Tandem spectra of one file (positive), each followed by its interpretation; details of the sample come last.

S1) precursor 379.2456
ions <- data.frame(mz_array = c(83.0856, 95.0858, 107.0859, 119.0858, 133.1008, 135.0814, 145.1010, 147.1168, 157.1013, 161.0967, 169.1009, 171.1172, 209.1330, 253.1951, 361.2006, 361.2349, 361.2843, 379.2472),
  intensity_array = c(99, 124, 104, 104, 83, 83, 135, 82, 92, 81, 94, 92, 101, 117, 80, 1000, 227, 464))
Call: Best ion formula, uncertain: C20H36NaO5+. This scan alone may not settle the call. tR 261 s.
Fragment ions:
379.2472 = precursor
361.2349 = C20H34NaO4+ (loss of H2O)
253.1951 = C19H25+ (loss of CH11NaO5)
171.1172 = C13H15+
169.1009 = C13H13+
161.0967 = C11H13O+
157.1013 = C12H13+
147.1168 = C11H15+
145.1010 = C11H13+
133.1008 = C10H13+
119.0858 = C9H11+
107.0859 = C8H11+
95.0858 = C7H11+
83.0856 = C6H11+

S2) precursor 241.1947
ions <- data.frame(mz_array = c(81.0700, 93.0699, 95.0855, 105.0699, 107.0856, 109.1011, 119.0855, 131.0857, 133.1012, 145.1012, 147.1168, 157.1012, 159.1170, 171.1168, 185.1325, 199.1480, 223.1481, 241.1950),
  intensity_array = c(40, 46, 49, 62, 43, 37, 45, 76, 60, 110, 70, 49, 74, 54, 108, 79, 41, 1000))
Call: Likely formula C18H28O2 ([M+H-2H2O]+, ion C18H25+). tR 271 s.
Ranked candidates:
19 norandrosterone, CC12CCC3C4CCC(O)CC4CCC3C1CCC2=O as [M+H-2H2O]+, p=0.26
CC1=C2CCC3C4=C(CCC3C2CC1)CC(O)CC4 as [M+H-H2O]+, p=0.08
CC12CCC3C4=C(CCCC4)CCC3C1CCC2=O as [M+H-H2O]+, p=0.03
none of these, p=0.63
Fragment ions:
241.1950 = precursor
199.1480 = C15H19+ (loss of C3H6)
185.1325 = C14H17+ (loss of C4H8)
171.1168 = C13H15+ (loss of C5H10)
159.1170 = C12H15+ (loss of C6H10)
157.1012 = C12H13+ (loss of C6H12)
147.1168 = C11H15+ (loss of C7H10)
145.1012 = C11H13+ (loss of C7H12)
133.1012 = C10H13+ (loss of C8H12)
131.0857 = C10H11+ (loss of C8H14)
119.0855 = C9H11+ (loss of C9H14)
109.1011 = C8H13+ (loss of C10H12)
107.0856 = C8H11+ (loss of C10H14)
105.0699 = C8H9+ (loss of C10H16)
95.0855 = C7H11+ (loss of C11H14)
93.0699 = C7H9+ (loss of C11H16)
81.0700 = C6H9+ (loss of C12H16)

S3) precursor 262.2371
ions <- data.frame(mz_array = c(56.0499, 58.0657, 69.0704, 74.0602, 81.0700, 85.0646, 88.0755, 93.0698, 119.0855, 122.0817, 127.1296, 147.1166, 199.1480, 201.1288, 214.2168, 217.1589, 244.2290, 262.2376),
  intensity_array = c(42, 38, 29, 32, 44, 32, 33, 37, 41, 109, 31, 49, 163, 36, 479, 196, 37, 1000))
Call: Likely formula C14H31NO3 ([M+H]+, ion C14H32NO3+). tR 262 s.
Fragment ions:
262.2376 = precursor
214.2168 = C13H28NO+ (loss of CH4O2)
122.0817 = C4H12NO3+ (loss of C10H20)
119.0855 = C9H11+ (loss of C5H21NO3)
93.0698 = C7H9+ (loss of C7H23NO3)
88.0755 = C4H10NO+ (loss of C10H22O2)
85.0646 = C5H9O+ (loss of C9H23NO2)
81.0700 = C6H9+ (loss of C8H23NO3)
74.0602 = C3H8NO+ (loss of C11H24O2)
69.0704 = C5H9+ (loss of C9H23NO3)
58.0657 = C3H8N+
56.0499 = C3H6N+

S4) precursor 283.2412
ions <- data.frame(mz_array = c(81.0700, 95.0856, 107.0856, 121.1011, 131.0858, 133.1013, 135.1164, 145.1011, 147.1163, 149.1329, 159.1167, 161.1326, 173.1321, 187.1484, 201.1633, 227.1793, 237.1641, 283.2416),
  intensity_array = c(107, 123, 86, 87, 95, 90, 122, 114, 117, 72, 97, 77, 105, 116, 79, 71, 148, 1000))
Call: Ion formula C21H31+; adduct and structure open. tR 261 s.
Ranked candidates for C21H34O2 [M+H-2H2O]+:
C=CC1CCC2C3C(O)CC4CC(O)CCC4(C)C3CCC12C, p=0.16
C=CC1CCC2C3CCC4CC(O)CCC4(C)C3CC(O)C12C, p=0.09
none of these, p=0.75
Fragment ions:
283.2416 = precursor
227.1793 = C17H23+ (loss of C4H8)
201.1633 = C15H21+ (loss of C6H10)
187.1484 = C14H19+ (loss of C7H12)
173.1321 = C13H17+ (loss of C8H14)
161.1326 = C12H17+ (loss of C9H14)
159.1167 = C12H15+ (loss of C9H16)
149.1329 = C11H17+ (loss of C10H14)
147.1163 = C11H15+ (loss of C10H16)
145.1011 = C11H13+ (loss of C10H18)
135.1164 = C10H15+ (loss of C11H16)
133.1013 = C10H13+ (loss of C11H18)
131.0858 = C10H11+ (loss of C11H20)
121.1011 = C9H13+ (loss of C12H18)
107.0856 = C8H11+ (loss of C13H20)
95.0856 = C7H11+ (loss of C14H20)
81.0700 = C6H9+

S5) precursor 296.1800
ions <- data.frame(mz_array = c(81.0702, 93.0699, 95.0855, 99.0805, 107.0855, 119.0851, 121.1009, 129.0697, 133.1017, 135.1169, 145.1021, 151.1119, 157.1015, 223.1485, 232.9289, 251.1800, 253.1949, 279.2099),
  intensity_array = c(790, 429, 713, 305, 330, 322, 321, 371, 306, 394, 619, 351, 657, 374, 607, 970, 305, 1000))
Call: Fragments with one fitting formula: 151.1119 C10H15O+, 135.1169 C10H15+, 133.1017 C10H13+, 121.1009 C9H13+, 119.0851 C9H11+, 107.0855 C8H11+, 99.0805 C6H11O+, 95.0855 C7H11+, 93.0699 C7H9+, 81.0702 C6H9+. No confident formula. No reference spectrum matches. tR 259 s.

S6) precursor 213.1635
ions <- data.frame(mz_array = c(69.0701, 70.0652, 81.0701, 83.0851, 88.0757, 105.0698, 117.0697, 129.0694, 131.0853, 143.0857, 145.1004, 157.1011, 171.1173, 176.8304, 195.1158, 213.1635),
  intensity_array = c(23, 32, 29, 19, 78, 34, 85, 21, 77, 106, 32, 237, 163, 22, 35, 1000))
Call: Mass differences fit C3H6 to 171.1173, C4H8 to 157.1011, C5H8 to 145.1004. Fragments with one fitting formula: 171.1173 C13H15+, 157.1011 C12H13+, 145.1004 C11H13+, 143.0857 C11H11+, 131.0853 C10H11+, 129.0694 C10H9+, 117.0697 C9H9+, 105.0698 C8H9+, 83.0851 C6H11+, 81.0701 C6H9+, 69.0701 C5H9+. No confident formula. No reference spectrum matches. tR 273 s.

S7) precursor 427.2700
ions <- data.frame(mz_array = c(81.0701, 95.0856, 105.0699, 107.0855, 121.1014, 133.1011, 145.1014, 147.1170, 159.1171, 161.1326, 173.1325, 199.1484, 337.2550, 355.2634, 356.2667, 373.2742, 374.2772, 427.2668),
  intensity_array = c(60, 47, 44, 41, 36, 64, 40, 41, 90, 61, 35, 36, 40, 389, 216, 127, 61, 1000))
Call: Fragments with one fitting formula: 173.1325 C13H17+, 161.1326 C12H17+, 159.1171 C12H15+, 147.1170 C11H15+, 145.1014 C11H13+, 133.1011 C10H13+, 121.1014 C9H13+, 107.0855 C8H11+, 105.0699 C8H9+, 95.0856 C7H11+, 81.0701 C6H9+. No confident formula. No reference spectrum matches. tR 258 s.

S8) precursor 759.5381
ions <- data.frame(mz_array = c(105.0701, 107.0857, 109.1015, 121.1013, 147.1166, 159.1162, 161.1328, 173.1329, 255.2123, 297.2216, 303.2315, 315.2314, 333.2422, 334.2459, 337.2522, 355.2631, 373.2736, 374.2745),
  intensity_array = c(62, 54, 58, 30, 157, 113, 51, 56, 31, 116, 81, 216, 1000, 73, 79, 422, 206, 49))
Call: Fragments with one fitting formula: 173.1329 C13H17+, 161.1328 C12H17+, 159.1162 C12H15+, 147.1166 C11H15+, 109.1015 C8H13+, 107.0857 C8H11+, 105.0701 C8H9+. No confident formula. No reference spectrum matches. tR 272 s.

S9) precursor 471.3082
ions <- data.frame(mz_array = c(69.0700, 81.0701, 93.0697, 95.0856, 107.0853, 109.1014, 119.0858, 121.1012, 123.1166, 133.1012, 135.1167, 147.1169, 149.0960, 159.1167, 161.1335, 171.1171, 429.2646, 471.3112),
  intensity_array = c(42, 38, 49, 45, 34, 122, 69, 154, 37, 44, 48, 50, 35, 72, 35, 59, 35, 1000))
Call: Best ion formula, uncertain: C29H43O5+. This scan alone may not settle the call. tR 267 s.
Fragment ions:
471.3112 = precursor
429.2646 = C26H37O5+ (loss of C3H6)
171.1171 = C13H15+
159.1167 = C12H15+
149.0960 = C10H13O+
147.1169 = C11H15+
135.1167 = C10H15+
133.1012 = C10H13+
123.1166 = C9H15+
121.1012 = C9H13+
119.0858 = C9H11+
109.1014 = C8H13+
107.0853 = C8H11+
95.0856 = C7H11+
93.0697 = C7H9+
81.0701 = C6H9+
69.0700 = C5H9+

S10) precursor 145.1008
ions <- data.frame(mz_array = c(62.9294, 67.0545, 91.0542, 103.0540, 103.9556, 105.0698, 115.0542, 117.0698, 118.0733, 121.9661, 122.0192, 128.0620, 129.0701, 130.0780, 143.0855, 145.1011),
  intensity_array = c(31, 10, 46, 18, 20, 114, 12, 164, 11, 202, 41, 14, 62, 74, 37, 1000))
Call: Ion formula C11H13+; adduct and structure open. tR 275 s.
Fragment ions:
145.1011 = precursor
130.0780 = C10H10+•
129.0701 = C10H9+ (loss of CH4)
117.0698 = C9H9+ (loss of C2H4)
115.0542 = C9H7+ (loss of C2H6)
105.0698 = C8H9+ (loss of C3H4)
103.0540 = C8H7+ (loss of C3H6)
91.0542 = C7H7+ (loss of C4H6)
67.0545 = C5H7+ (loss of C6H6)

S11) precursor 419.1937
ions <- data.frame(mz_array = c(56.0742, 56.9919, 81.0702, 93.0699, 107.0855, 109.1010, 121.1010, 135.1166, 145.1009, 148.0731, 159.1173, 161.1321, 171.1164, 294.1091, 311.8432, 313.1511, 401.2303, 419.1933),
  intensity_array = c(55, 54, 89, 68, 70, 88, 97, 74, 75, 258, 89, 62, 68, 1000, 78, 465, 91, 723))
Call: Likely formula C23H28N2O4 ([M+Na]+, ion C23H28N2NaO4+). This scan alone may not settle the call. tR 268 s.
Fragment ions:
419.1933 = precursor
313.1511 = C16H22N2NaO3+ (loss of C7H6O)
294.1091 = C16H17NNaO3+ (loss of C7H11NO)
171.1164 = C13H15+
161.1321 = C12H17+
159.1173 = C12H15+
148.0731 = C7H11NNaO+
145.1009 = C11H13+
135.1166 = C10H15+
121.1010 = C9H13+
109.1010 = C8H13+
107.0855 = C8H11+
93.0699 = C7H9+
81.0702 = C6H9+

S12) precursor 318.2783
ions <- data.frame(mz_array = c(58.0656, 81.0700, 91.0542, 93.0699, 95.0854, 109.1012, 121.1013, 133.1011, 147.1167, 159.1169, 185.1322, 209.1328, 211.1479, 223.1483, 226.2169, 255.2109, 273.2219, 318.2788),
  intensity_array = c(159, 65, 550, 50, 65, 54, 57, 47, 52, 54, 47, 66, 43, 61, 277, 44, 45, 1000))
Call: Likely formula C21H36NO ([M]+, ion C21H36NO+). This scan alone may not settle the call. tR 273 s.
Ranked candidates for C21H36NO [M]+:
CC(=O)CCCCCCCCCC[N+](C)(C)Cc1ccccc1 (in silico), p=0.21
none of these, p=0.79
Fragment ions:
318.2788 = precursor
273.2219 = C19H29O+ (loss of C2H7N)
255.2109 = C19H27+ (loss of C2H9NO)
226.2169 = C14H28NO+ (loss of C7H8)
159.1169 = C12H15+ (loss of C9H21NO)
147.1167 = C11H15+ (loss of C10H21NO)
133.1011 = C10H13+ (loss of C11H23NO)
121.1013 = C9H13+ (loss of C12H23NO)
109.1012 = C8H13+
95.0854 = C7H11+
93.0699 = C7H9+
91.0542 = C7H7+
81.0700 = C6H9+
58.0656 = C3H8N+

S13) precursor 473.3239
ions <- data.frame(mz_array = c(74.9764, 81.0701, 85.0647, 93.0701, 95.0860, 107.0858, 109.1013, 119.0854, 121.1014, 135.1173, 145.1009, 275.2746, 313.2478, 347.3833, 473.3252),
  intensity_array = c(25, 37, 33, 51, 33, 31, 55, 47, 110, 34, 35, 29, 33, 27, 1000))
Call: Best ion formula, uncertain: C29H45O5+. This scan alone may not settle the call. tR 267 s.
Fragment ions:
473.3252 = precursor
145.1009 = C11H13+
135.1173 = C10H15+
121.1014 = C9H13+
119.0854 = C9H11+
109.1013 = C8H13+
107.0858 = C8H11+
95.0860 = C7H11+
93.0701 = C7H9+
85.0647 = C5H9O+
81.0701 = C6H9+

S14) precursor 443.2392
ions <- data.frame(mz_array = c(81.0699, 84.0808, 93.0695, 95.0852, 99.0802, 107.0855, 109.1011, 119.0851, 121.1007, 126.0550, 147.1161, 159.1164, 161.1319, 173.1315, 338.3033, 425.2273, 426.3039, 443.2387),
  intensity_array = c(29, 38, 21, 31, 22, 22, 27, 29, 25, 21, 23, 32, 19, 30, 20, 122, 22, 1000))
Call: Fragments with one fitting formula: 161.1319 C12H17+, 159.1164 C12H15+, 147.1161 C11H15+, 126.0550 C6H8NO2+, 121.1007 C9H13+, 119.0851 C9H11+, 109.1011 C8H13+, 107.0855 C8H11+, 95.0852 C7H11+, 93.0695 C7H9+, 84.0808 C5H10N+, 81.0699 C6H9+. Formula candidates: C21H35N2O8+ (78% of fragment height). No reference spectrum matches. tR 270 s.

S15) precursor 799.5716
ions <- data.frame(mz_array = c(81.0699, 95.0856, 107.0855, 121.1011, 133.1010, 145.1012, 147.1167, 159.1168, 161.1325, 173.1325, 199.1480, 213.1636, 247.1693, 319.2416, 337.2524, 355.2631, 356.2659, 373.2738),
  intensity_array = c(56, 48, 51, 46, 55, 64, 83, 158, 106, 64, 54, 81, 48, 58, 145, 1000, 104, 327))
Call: Best ion formula, uncertain: C48H79O9+. This ion alone may not settle the call. tR 271 s.
Fragment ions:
373.2738 = C24H37O3+
355.2631 = C24H35O2+
337.2524 = C24H33O+
319.2416 = C24H31+
247.1693 = C16H23O2+
213.1636 = C16H21+
199.1480 = C15H19+
173.1325 = C13H17+
161.1325 = C12H17+
159.1168 = C12H15+
147.1167 = C11H15+
145.1012 = C11H13+
133.1010 = C10H13+
121.1011 = C9H13+
107.0855 = C8H11+
95.0856 = C7H11+
81.0699 = C6H9+

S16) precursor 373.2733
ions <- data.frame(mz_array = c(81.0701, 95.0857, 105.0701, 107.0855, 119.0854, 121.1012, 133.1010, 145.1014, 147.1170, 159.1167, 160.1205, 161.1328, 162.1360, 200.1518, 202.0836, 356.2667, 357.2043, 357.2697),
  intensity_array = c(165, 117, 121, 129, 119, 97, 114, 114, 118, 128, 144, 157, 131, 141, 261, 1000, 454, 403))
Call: Best ion formula, uncertain: C24H37O3+. May be an in-source fragment. Much of the strong signal is not assigned to this ion. tR 259 s.

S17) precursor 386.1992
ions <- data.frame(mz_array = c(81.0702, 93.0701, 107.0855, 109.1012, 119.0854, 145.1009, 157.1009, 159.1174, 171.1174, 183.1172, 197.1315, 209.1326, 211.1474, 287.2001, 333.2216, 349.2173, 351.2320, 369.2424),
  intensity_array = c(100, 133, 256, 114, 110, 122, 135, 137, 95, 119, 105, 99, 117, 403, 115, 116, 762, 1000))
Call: Fragments with one fitting formula: 171.1174 C13H15+, 159.1174 C12H15+, 157.1009 C12H13+, 145.1009 C11H13+, 119.0854 C9H11+, 109.1012 C8H13+, 107.0855 C8H11+, 93.0701 C7H9+, 81.0702 C6H9+. No confident formula. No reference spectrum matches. tR 266 s.

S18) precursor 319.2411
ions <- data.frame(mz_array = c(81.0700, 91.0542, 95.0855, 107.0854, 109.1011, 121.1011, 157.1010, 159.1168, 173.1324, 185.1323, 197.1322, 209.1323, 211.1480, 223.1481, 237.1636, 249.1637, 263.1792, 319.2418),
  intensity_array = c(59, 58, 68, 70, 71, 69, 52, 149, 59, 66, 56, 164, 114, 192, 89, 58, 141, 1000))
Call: Best ion formula, uncertain: C24H31+. tR 270 s.
Fragment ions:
319.2418 = precursor
263.1792 = C20H23+ (loss of C4H8)
249.1637 = C19H21+ (loss of C5H10)
237.1636 = C18H21+ (loss of C6H10)
223.1481 = C17H19+ (loss of C7H12)
211.1480 = C16H19+ (loss of C8H12)
209.1323 = C16H17+ (loss of C8H14)
197.1322 = C15H17+ (loss of C9H14)
185.1323 = C14H17+ (loss of C10H14)
173.1324 = C13H17+ (loss of C11H14)
159.1168 = C12H15+ (loss of C12H16)
157.1010 = C12H13+ (loss of C12H18)
121.1011 = C9H13+ (loss of C15H18)
109.1011 = C8H13+
107.0854 = C8H11+
95.0855 = C7H11+
91.0542 = C7H7+
81.0700 = C6H9+

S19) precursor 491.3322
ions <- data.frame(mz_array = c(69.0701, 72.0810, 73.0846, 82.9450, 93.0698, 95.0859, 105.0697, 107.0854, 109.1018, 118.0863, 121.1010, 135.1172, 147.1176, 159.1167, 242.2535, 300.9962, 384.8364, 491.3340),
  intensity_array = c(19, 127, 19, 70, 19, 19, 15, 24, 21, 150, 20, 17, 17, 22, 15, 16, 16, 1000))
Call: Fragments with one fitting formula: 159.1167 C12H15+, 135.1172 C10H15+, 121.1010 C9H13+, 118.0863 C5H12NO2+, 109.1018 C8H13+, 107.0854 C8H11+, 105.0697 C8H9+, 95.0859 C7H11+, 93.0698 C7H9+, 72.0810 C4H10N+, 69.0701 C5H9+. No confident formula. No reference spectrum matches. tR 274 s.

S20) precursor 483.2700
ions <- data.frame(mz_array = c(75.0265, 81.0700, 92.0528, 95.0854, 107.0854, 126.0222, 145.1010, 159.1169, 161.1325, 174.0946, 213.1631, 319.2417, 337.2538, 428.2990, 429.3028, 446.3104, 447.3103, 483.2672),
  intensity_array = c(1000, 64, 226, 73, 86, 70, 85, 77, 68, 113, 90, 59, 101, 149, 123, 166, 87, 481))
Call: Fragments with one fitting formula: 161.1325 C12H17+, 159.1169 C12H15+, 145.1010 C11H13+, 107.0854 C8H11+, 95.0854 C7H11+, 81.0700 C6H9+. No confident formula. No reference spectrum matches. tR 275 s.

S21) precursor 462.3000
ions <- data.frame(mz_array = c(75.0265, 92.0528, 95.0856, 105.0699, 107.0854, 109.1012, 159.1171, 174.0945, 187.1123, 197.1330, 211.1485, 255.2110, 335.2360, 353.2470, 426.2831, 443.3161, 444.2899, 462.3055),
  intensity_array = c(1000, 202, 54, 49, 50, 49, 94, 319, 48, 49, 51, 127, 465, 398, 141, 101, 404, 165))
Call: Mass differences fit H2O to 444.2899. Fragments with one fitting formula: 159.1171 C12H15+, 95.0856 C7H11+. Formula candidates: C22H44N3O5S+ (91% of fragment height). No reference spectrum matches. tR 265 s.

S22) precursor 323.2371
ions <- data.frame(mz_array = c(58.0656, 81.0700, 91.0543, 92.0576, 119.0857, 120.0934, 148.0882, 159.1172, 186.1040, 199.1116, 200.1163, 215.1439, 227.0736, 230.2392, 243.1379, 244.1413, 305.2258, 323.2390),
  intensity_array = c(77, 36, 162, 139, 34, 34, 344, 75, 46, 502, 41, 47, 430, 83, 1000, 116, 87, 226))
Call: Ion formula C23H31O+; adduct and structure open. This scan alone may not settle the call. tR 264 s.

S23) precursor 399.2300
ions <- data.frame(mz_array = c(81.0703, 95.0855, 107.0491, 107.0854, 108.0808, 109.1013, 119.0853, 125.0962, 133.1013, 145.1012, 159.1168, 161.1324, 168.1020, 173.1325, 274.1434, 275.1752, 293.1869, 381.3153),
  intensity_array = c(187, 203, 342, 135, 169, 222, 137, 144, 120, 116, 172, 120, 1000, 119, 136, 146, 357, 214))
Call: Formula candidates: C20H35N2O4S+ (90% of fragment height). If right, neutral C20H34N2O4S, [M+H]+. If C20H35N2O4S+: assigned ions: 293.1869 C16H25N2O3+, 275.1752 C16H23N2O2+, 173.1325 C13H17+, 168.1020 C9H14NO2+, 161.1324 C12H17+, 159.1168 C12H15+, 145.1012 C11H13+, 133.1013 C10H13+, 125.0962 C8H13O+, 119.0853 C9H11+, 109.1013 C8H13+, 108.0808 C7H10N+, 107.0854 C8H11+, 107.0491 C7H7O+, 95.0855 C7H11+, 81.0703 C6H9+. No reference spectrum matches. tR 259 s.

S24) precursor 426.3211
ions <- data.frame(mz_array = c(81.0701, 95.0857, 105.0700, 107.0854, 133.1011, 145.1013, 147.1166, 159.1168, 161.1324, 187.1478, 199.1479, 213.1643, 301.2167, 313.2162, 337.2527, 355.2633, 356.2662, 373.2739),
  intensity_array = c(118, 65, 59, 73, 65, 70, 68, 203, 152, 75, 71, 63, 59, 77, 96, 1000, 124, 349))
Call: Likely Muricholic acid, CC(CCC(=O)O)C1CCC2C3C(O)C(O)C4CC(O)CCC4(C)C3CCC12C (C24H40O5, [M+NH4]+). Class: Steroids and steroid derivatives. tR 259 s.
Ranked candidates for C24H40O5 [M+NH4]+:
Muricholic acid, CC(CCC(=O)O)C1CCC2C3C(O)C(O)C4CC(O)CCC4(C)C3CCC12C, p=0.73
CC(CCC(=O)O)C1CCC2C3C(O)CC4CC(O)CCC4(C)C3C(O)CC12C, p=0.05
none of these, p=0.22
Fragment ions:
373.2739 = C24H37O3+ (loss of 2 H2O + NH3)
355.2633 = C24H35O2+ (loss of H9NO3)
337.2527 = C24H33O+ (loss of H11NO4)
313.2162 = C21H29O2+ (loss of C3H15NO3)
213.1643 = C16H21+
199.1479 = C15H19+
187.1478 = C14H19+
161.1324 = C12H17+
159.1168 = C12H15+
147.1166 = C11H15+
145.1013 = C11H13+
133.1011 = C10H13+
107.0854 = C8H11+
105.0700 = C8H9+
95.0857 = C7H11+
81.0701 = C6H9+

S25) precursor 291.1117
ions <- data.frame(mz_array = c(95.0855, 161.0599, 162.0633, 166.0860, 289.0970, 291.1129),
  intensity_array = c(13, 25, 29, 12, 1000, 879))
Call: Best ion formula, uncertain: C18H15N2O2+. This scan alone may not settle the call. tR 262 s.

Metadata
Species: Rattus norvegicus
Instrument: Q Exactive
Preparation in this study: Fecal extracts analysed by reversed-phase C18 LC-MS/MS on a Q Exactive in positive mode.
Sample: setting: chronic disruption of rhythms; treatment: control diet; material: feces
Data set: ONR Primary - Rat - fecal
Tags: ONR, Stool, metabolomics, sleep, GNPS
